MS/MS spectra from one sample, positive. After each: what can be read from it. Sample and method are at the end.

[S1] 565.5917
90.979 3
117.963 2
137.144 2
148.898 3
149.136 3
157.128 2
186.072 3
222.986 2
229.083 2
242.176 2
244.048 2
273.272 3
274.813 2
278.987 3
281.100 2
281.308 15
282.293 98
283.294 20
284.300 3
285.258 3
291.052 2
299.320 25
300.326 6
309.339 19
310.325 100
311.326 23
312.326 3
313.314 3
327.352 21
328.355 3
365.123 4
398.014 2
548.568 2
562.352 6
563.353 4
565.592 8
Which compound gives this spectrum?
Formula candidates: C38H77O2+ (score 0.15, explains 31%). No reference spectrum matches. tR 729 s.

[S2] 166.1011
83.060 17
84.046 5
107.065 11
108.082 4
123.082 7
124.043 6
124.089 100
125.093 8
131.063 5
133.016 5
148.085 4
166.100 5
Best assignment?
Mass differences fit C2H2O to 124.089. By mass alone: 123.082 C8H11O+. No confident formula. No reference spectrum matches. tR 597 s.

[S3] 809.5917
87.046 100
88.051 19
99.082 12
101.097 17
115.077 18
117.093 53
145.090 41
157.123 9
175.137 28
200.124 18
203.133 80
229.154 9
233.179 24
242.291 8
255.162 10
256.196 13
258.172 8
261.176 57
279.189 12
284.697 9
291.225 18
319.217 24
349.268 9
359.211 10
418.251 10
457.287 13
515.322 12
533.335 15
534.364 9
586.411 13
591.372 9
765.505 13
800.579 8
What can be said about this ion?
By mass alone: 115.077 C6H11O2+, 87.046 C4H7O2+. No confident formula. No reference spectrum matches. tR 596 s.

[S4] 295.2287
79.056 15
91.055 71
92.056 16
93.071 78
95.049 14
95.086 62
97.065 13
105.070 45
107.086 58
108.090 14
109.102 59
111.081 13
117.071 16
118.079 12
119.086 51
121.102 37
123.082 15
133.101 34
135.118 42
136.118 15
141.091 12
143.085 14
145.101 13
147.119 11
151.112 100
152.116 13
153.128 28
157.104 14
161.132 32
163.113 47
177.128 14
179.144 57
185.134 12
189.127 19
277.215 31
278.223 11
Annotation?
Ion C18H31O3+, likely [M+H]+ of C18H30O3; structure open. Confidence 0.80. tR 408 s.
Peaks:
- 79.056 C6H7+
- 91.055 C7H7+
- 93.071 C7H9+
- 95.049 C6H7O+
- 95.086 C7H11+
- 97.065 C6H9O+
- 105.070 C8H9+
- 107.086 C8H11+
- 109.102 C8H13+
- 111.081 C7H11O+
- 117.071 C9H9+
- 119.086 C9H11+
- 121.102 C9H13+
- 133.101 C10H13+
- 135.118 C10H15+
- 141.091 C8H13O2+
- 143.085 C11H11+
- 145.101 C11H13+
- 151.112 C10H15O+
- 153.128 C10H17O+
- 161.132 C12H17+
- 163.113 C11H15O+
- 177.128 C12H17O+
- 179.144 C12H19O+
- 277.215 C18H29O2+

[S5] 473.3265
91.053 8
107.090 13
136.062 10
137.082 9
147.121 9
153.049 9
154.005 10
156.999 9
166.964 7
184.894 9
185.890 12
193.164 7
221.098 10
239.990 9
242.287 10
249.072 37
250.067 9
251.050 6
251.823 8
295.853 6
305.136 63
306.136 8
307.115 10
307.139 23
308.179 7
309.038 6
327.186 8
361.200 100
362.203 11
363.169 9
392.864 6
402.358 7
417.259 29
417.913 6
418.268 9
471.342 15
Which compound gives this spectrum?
[M+H]+ of C29H44O5; a weak lead is CC(C=O)=CC=COC(=O)CC(C)C1CCC2C3C(O)CC4CC(O)CCC4(C)C3CCC12C or something close to it. Confidence 0.61. tR 556 s.
Chance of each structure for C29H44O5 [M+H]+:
- CC(C=O)=CC=COC(=O)CC(C)C1CCC2C3C(O)CC4CC(O)CCC4(C)C3CCC12C (24%)
- something else (76%)
Peaks:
- 91.053 C7H7+
- 137.082 C5H13O4+
- 221.098 C16H13O+
- 305.136 C17H21O5+
- 361.200 C21H29O5+
- 417.259 C25H37O5+

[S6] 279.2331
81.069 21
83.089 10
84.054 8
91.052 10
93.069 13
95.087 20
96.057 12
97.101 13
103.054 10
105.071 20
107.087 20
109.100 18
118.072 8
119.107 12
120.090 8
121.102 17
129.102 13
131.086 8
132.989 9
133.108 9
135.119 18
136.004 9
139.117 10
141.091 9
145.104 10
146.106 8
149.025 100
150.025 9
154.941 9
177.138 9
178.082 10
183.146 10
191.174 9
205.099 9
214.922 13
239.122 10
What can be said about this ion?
By mass alone: 121.102 C9H13+, 119.107 C6H15O2+, 107.087 C8H11+, 97.101 C7H13+, 95.087 C7H11+. No confident formula. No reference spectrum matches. tR 428 s.

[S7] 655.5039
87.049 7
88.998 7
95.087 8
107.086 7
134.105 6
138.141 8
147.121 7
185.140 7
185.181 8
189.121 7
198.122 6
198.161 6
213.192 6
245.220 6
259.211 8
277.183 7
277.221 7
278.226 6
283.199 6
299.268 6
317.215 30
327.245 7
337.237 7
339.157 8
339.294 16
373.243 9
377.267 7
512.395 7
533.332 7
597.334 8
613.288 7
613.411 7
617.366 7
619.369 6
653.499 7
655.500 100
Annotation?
By mass alone: 107.086 C8H11+, 95.087 C7H11+. No confident formula. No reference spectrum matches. tR 614 s.

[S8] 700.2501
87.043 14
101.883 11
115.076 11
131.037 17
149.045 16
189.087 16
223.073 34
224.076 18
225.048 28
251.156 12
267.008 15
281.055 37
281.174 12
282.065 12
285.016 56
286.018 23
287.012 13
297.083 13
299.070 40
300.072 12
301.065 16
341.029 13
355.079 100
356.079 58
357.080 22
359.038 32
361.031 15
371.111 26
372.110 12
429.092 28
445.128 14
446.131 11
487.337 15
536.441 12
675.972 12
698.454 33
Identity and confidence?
By mass alone: 87.043 C4H7O2+. Formula candidates: C31H42NO17+ (score 0.09, explains 91%). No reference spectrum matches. tR 634 s.

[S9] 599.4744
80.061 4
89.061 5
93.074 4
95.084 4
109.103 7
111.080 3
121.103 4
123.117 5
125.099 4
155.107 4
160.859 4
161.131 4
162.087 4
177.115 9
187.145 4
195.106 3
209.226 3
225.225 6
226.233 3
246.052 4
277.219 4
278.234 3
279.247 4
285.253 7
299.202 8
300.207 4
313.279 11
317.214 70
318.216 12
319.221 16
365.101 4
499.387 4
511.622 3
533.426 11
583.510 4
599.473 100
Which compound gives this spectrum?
By mass alone: 123.117 C9H15+, 89.061 C4H9O2+. No confident formula. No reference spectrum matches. tR 615 s.

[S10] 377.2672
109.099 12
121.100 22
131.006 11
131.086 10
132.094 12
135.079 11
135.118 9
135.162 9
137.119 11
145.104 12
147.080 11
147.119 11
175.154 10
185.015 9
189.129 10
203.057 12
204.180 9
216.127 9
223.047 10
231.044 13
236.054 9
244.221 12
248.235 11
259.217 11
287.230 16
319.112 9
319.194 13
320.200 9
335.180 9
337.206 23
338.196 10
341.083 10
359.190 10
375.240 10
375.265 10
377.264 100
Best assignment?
The ion is C21H38NaO4+. Another ion of the same compound would help confirm this. tR 460 s.

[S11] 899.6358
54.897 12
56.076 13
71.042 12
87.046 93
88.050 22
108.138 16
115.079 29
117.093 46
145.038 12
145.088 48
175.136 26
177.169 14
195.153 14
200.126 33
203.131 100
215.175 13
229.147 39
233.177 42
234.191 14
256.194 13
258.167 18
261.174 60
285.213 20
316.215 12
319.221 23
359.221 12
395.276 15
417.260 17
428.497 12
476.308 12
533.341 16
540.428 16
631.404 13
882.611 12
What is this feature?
Mass differences fit NH3 to 882.611. By mass alone: 87.046 C4H7O2+. No confident formula. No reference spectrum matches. tR 619 s.

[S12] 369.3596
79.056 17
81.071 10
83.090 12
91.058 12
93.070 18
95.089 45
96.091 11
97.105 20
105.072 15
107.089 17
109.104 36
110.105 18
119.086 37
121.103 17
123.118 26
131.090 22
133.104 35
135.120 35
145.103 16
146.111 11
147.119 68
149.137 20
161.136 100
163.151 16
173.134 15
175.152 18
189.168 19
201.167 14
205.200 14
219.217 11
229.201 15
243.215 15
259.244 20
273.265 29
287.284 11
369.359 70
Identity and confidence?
By mass alone: 123.118 C9H15+, 93.070 C7H9+, 81.071 C6H9+, 79.056 C6H7+. No confident formula. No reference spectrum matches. tR 621 s.

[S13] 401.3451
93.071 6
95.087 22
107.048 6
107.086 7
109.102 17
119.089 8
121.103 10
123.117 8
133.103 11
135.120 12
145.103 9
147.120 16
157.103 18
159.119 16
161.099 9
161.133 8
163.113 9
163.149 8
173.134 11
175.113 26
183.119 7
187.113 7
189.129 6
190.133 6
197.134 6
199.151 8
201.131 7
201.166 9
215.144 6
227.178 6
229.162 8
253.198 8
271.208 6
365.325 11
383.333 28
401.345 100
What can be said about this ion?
[M+H]+ of C27H44O2; a weak lead is 7-Oxocholesterol, CC(C)CCCC(C)C1CCC2C3C(=O)C=C4CC(O)CCC4(C)C3CCC12C or something close to it. This scan alone may not settle the call. Confidence 0.54. tR 536 s.
Chance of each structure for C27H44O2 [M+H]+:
- 7-Oxocholesterol, CC(C)CCCC(C)C1CCC2C3C(=O)C=C4CC(O)CCC4(C)C3CCC12C (10%)
- CC(C)CCCC(C)C1CCC2C3C(C=O)=C4CC(O)CCC4(C)C3CCC12C (4%)
- CC1=C(C=CC2=CCCC3(C)C2CCC3C(C)CCCC(C)C)CC(O)CC1O (3%)
- something else (83%)
Peaks:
- 93.071 C7H9+
- 95.087 C7H11+
- 107.048 C7H7O+
- 107.086 C8H11+
- 109.102 C8H13+
- 123.117 C9H15+
- 133.103 C10H13+
- 161.133 C12H17+
- 163.113 C11H15O+
- 163.149 C12H19+
- 173.134 C13H17+
- 175.113 C12H15O+
- 187.113 C13H15O+
- 189.129 C13H17O+
- 197.134 C15H17+
- 201.166 C15H21+
- 215.144 C15H19O+
- 227.178 C17H23+
- 271.208 C19H27O+
- 383.333 C27H43O+
- 401.345 C27H45O2+ precursor

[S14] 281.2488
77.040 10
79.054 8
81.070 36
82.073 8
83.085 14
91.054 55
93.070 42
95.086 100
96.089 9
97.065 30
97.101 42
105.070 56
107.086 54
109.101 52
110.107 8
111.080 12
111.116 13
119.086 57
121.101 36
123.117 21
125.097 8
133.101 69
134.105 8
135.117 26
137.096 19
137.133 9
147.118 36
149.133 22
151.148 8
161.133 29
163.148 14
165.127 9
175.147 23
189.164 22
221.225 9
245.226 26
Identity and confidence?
A weak lead: FA 18:1;O, C18H34O3, [M+H-H2O]+. Confidence 0.55. tR 485 s.
Peaks:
- 79.054 C6H7+
- 81.070 C6H9+
- 83.085 C6H11+
- 91.054 C7H7+
- 93.070 C7H9+
- 95.086 C7H11+
- 97.065 C6H9O+
- 97.101 C7H13+
- 105.070 C8H9+
- 107.086 C8H11+
- 109.101 C8H13+
- 111.080 C7H11O+
- 111.116 C8H15+
- 119.086 C9H11+
- 121.101 C9H13+
- 123.117 C9H15+
- 125.097 C8H13O+
- 133.101 C10H13+
- 135.117 C10H15+
- 137.096 C9H13O+
- 137.133 C10H17+
- 147.118 C11H15+
- 149.133 C11H17+
- 151.148 C11H19+
- 163.148 C12H19+
- 165.127 C11H17O+
- 221.225 C16H29+
- 245.226 C18H29+

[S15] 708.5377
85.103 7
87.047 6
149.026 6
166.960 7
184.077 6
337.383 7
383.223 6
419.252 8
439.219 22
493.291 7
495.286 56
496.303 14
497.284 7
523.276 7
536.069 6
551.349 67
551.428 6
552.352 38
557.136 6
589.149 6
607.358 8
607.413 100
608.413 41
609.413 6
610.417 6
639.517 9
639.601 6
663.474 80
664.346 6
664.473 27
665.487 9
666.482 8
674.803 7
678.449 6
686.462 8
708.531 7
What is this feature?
Mass differences fit C2H7N to 663.474. By mass alone: 85.103 C6H13+. No confident formula. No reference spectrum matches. tR 661 s.

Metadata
Species: Homo sapiens
Instrument: maXis
Method: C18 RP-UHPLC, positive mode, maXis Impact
Material: breast milk
Extract: 80% methanol
Title: Breast Milk metabolomics - Solvent Screen - take 2
Keywords: human samples, breast milk
